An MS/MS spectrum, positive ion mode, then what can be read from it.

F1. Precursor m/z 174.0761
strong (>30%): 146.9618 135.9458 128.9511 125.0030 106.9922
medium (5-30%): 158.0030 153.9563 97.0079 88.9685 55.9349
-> The ion is C7H12NO4+. This scan alone may not settle the call. Some main peaks are unassigned, so the spectrum may be mixed. Observed at 0.3 min.

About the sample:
Sample origin: Homo sapiens
Acquired on: Q Exactive
Preparation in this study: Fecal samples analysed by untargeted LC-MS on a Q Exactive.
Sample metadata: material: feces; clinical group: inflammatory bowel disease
Data set: IBD Stool Samples Metabolomics
